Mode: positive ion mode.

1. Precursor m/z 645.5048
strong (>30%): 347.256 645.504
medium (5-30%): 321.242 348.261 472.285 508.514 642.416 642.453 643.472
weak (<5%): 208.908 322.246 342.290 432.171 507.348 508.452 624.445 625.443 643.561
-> Ion formula probably C38H70NaO6+. A better scan would help confirm this. RT 12.0 min.
Chance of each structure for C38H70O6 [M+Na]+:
CCCCCCCCC1OC1CCCCCCCC(=O)OCCOC(=O)CCCCCCCC1OC1CCCCCCCC: 0.10
CCCCCCC(O)CC=CCCCCCCCC(=O)OCCOC(=O)CCCCCCCC=CCC(O)CCCCCC: 0.09
none of these: 0.81

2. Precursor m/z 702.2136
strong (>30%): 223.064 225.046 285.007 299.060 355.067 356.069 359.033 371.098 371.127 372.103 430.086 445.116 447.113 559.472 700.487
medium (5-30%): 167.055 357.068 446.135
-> Likely siloxane background ion. RT 12.1 min.

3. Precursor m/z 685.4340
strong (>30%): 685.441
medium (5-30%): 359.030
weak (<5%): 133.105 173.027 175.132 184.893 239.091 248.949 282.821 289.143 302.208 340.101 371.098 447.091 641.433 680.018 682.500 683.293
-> Composition C42H63NaO4P+; not identified further. This ion alone may not settle the call. RT 12.2 min.

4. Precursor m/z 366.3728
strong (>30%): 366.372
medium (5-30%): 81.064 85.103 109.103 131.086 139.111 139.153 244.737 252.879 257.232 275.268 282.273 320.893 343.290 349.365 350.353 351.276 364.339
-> Ion formula probably C24H48NO+. A better scan would help confirm this. RT 12.4 min.

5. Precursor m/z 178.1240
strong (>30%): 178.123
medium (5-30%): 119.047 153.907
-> Composition C11H16NO+; not identified further. A better scan would help confirm this. RT 12.4 min.

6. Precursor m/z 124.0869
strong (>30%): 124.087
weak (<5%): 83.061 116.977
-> Composition C6H10N3+; not identified further. A better scan would help confirm this. RT 12.6 min.

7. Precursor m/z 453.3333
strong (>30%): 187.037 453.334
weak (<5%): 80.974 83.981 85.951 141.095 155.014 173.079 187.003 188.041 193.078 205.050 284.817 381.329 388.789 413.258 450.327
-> Ion formula probably C30H45O3+. A better scan would help confirm this. RT 12.8 min.

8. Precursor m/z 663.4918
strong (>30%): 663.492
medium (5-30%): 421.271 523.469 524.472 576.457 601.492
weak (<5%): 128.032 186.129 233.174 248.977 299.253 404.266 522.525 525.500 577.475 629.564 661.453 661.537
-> C36H72O8P+; most likely C36H71O8P as [M+H]+. No structure assigned. A better scan would help confirm this. RT 12.8 min.
Chance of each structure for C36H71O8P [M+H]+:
CCCCCCCCCCCCCCC(=O)OCC(COP(=O)(O)OCCC)OC(=O)CCCCCCCCCCCCCC: 0.22
CCCCCCCCCCCCCCCC(=O)OCC(COP(=O)(O)OCCC)OC(=O)CCCCCCCCCCCCC: 0.21
none of these: 0.57

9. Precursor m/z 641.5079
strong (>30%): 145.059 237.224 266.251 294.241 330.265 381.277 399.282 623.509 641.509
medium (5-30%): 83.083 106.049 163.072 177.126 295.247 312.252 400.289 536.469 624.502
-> Fragments: 294.241 C18H32NO2+, 237.224 C16H29O+. C36H69N2O7+; most likely C36H68N2O7 as [M+H]+. No structure assigned. Likely class: Carboxylic acids and derivatives. RT 12.8 min.
Chance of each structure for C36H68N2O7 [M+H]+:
Topostin D (D640), CCCCCCCCCCCCCC(CC(=O)NCC(=O)NC(CO)C(=O)O)OC(=O)CCCCCCCCCCCC(C)C: 0.14
CC(C)CCCCCCCCCCCC(=O)OC(CCCCCCCCCCC(C)C)CC(=O)NCC(=O)NC(CO)C(=O)O: 0.14
NAGlySer 15:0/16:0, CCCCCCCCCCCCCCC(=O)OC(CCCCCCCC)CCCCCCC(=O)NCC(=O)NC(CO)C(=O)O: 0.04
none of these: 0.68

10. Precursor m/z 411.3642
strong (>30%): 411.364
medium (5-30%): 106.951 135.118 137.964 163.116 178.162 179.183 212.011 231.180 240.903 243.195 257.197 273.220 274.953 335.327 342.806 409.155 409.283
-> Ion formula probably C29H47O+. A better scan would help confirm this. RT 13.1 min.

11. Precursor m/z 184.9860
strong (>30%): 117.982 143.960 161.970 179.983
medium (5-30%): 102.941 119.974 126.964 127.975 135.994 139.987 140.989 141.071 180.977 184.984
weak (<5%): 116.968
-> Likely inorganic or metal-containing ion. RT 13.1 min.

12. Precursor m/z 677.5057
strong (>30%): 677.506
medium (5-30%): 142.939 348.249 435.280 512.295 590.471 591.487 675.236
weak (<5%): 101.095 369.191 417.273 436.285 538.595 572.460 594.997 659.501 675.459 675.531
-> Fragment formulas: 590.471 C34H65NNaO5+, 572.460 C34H63NNaO4+, 435.280 C22H40N2NaO5+, 348.249 C19H35NNaO3+. Ion formula probably C37H70N2NaO7+. RT 13.1 min.

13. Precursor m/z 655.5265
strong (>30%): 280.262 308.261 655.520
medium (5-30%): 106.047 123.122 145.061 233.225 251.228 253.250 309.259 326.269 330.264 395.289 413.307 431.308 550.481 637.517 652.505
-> Precursor loses H2O to 637.517. Fragment formulas: 330.264 C18H36NO4+, 308.261 C19H34NO2+, 280.262 C18H34NO+. C37H71N2O7+; most likely C37H70N2O7 as [M+H]+. No structure assigned. Likely class: Carboxylic acids and derivatives. RT 13.1 min.
Chance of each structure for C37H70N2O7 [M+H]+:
CC(C)CCCCCCCCCCCC(=O)OC(CCCCCCCCCCCC(C)C)CC(=O)NCC(=O)NC(CO)C(=O)O: 0.30
NAGlySer 15:0/17:0, CCCCCCCCCCCCCCC(=O)OC(CCCCCCCC)CCCCCCCC(=O)NCC(=O)NC(CO)C(=O)O: 0.17
CCCC(C)CCCCCCCCCC(CC(=O)NCC(=O)NC(CO)C(=O)O)OC(=O)CCCCCCCCCCCC(C)C: 0.08
none of these: 0.45

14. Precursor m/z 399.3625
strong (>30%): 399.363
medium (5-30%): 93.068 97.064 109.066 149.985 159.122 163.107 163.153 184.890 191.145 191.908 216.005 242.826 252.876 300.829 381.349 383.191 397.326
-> Precursor loses H2O to 381.349. Fragments: 381.349 C28H45+, 191.145 C13H19O+, 109.066 C7H9O+, 97.064 C6H9O+. Ion formula probably C28H47O+. RT 13.3 min.

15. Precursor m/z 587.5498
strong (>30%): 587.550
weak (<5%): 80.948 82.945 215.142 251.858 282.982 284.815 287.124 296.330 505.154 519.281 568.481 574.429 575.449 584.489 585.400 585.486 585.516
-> Ion formula probably C36H72N2NaO2+. This ion alone may not settle the call. RT 13.3 min.

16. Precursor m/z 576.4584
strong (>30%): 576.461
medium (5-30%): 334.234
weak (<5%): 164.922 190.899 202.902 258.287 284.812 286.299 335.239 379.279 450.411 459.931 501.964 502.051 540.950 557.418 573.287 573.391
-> Ion formula probably C33H63NNaO5+. This ion alone may not settle the call. RT 13.4 min.

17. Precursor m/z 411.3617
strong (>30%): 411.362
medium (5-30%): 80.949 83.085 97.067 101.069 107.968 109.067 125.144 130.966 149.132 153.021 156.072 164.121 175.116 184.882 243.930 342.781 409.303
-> Composition C29H47O+; not identified further. A better scan would help confirm this. RT 13.4 min.

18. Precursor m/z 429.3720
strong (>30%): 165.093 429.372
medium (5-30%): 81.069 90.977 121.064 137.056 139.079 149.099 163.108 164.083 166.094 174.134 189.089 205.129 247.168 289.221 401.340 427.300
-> Main product ions: 247.168 C16H23O2+, 121.064 C8H9O+, 81.069 C6H9+. Composition C29H49O2+; not identified further. RT 13.5 min.

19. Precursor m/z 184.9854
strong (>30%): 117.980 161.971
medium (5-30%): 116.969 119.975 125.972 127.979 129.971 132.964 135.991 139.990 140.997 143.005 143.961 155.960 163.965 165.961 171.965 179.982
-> Likely inorganic or metal-containing ion. RT 13.6 min.

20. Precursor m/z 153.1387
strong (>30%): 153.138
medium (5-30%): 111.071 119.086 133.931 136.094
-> Composition C9H17N2+; not identified further. A better scan would help confirm this. RT 13.7 min.

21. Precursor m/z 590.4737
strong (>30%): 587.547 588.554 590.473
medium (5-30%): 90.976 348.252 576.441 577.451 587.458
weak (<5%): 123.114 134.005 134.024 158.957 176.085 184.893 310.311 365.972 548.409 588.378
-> Ion formula probably C34H65NNaO5+. This ion alone may not settle the call. Much of the strong signal is not assigned to this ion. RT 13.7 min.

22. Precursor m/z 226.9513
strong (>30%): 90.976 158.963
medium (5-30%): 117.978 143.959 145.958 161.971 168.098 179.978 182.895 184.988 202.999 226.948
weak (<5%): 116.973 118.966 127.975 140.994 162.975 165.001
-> Likely inorganic or metal-containing ion. RT 13.7 min.

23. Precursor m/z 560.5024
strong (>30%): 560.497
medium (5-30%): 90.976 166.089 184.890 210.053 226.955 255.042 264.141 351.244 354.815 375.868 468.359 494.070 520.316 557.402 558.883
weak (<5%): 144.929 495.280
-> Ion formula probably C36H66NO3+. A better scan would help confirm this. RT 13.8 min.

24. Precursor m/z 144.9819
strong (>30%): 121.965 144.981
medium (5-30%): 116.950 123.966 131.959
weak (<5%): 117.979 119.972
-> Likely inorganic or metal-containing ion. RT 13.8 min.

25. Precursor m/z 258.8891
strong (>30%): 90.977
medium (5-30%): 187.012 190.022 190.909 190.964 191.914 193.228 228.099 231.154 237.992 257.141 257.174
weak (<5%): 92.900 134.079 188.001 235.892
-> Reads as salt cluster ion (CH5O4Cl2Na3K+). A better scan would help confirm this. RT 14.0 min.

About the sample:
Organism or sample type: Mus musculus
Acquired on: maXis
Preparation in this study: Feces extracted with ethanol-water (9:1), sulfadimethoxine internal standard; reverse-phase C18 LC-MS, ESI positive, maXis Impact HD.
Sample metadata: material: feces; strain: C57Bl/6; extract: ethanol-water (9:1); antibiotics: none; treatment: normal chow diet; method: reverse phase C18, ESI positive, maXis Impact HD; health: NASH, HCC; time: 6 months
Data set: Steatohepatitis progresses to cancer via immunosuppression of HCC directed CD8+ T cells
